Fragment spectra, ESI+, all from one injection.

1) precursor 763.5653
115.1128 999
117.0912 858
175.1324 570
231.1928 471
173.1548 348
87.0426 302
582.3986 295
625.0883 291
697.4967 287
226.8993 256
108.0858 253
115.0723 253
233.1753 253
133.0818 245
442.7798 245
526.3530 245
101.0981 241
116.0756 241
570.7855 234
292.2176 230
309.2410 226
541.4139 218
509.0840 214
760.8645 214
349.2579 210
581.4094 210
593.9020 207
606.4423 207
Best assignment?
By mass alone: 173.1548 C10H21O2+, 115.1128 C7H15O+, 87.0426 C4H7O2+. No confident formula. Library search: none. RT = 538 s

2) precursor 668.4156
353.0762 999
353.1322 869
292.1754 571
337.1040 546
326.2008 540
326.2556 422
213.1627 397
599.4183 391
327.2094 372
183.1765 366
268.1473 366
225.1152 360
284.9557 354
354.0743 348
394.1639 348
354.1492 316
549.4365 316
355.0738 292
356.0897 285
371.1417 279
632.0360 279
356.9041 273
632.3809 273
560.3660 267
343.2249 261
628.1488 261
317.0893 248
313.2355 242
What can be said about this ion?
Tentative formulas, best first: C32H63NO11P+ 0.21. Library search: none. RT = 334 s

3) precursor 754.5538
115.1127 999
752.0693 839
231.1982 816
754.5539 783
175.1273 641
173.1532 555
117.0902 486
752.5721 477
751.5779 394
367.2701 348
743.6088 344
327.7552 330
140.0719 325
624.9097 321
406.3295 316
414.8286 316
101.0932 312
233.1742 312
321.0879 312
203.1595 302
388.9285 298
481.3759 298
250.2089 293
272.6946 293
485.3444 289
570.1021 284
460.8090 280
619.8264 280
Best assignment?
By mass alone: 140.0719 C7H10NO2+, 115.1127 C7H15O+. No confident formula. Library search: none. RT = 443 s

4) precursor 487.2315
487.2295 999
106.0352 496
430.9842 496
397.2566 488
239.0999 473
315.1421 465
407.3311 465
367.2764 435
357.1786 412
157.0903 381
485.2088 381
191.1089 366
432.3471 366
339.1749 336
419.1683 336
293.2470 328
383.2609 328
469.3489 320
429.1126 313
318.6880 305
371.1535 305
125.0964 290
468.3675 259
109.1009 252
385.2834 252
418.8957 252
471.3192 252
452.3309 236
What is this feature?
Mass differences fit C5H8 to 419.1683. By mass alone: 109.1009 C8H13+. No confident formula. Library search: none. RT = 382 s

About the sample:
Source: Homo sapiens
Mass spectrometer: maXis
Sample: method: C18 positive ESI, maXis Q-TOF; treatment: personal products resumed; clinical group: healthy; time: week 8; material: skin swab, Armpit
Data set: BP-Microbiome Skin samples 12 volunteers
